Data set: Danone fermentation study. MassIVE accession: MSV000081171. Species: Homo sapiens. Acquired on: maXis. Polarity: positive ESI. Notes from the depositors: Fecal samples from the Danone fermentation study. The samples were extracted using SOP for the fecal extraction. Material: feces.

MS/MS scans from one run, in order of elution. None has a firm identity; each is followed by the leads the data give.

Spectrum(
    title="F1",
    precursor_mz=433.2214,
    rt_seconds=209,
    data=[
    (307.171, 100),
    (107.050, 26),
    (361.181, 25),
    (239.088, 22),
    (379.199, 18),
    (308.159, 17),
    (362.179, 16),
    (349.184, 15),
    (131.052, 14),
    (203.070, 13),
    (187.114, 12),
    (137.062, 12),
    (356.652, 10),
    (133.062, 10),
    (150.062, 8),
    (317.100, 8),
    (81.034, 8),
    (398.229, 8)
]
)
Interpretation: Best ion formula, uncertain: C24H33O7+. A better scan would help confirm this.

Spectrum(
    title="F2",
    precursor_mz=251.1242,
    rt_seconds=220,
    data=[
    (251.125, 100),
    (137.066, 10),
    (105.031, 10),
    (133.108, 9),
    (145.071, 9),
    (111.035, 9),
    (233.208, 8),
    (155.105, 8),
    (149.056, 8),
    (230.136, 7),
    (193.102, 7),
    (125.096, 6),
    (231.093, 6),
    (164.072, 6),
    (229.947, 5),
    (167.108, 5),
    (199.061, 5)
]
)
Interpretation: Best ion formula, uncertain: C12H20NaO4+. A better scan would help confirm this.

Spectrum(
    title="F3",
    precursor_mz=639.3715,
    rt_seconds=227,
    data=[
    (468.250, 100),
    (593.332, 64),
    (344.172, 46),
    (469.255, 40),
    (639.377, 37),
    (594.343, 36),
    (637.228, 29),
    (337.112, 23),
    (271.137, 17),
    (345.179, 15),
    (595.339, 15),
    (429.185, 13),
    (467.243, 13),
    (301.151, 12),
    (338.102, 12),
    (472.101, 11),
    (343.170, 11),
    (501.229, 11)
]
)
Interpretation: Best ion formula, uncertain: C35H51N4O7+. A better scan would help confirm this.
Peaks: 639.377: precursor; 595.339: C34H47N2O7+ (loss of CH4N2); 593.332: C33H45N4O6+ (loss of C2H6O); 468.250: C26H34N3O5+; 467.243: C28H35O6+; 344.172: C19H24N2O4+•; 343.170: C24H23O2+; 338.102: C19H16NO5+; 301.151: C12H21N4O5+
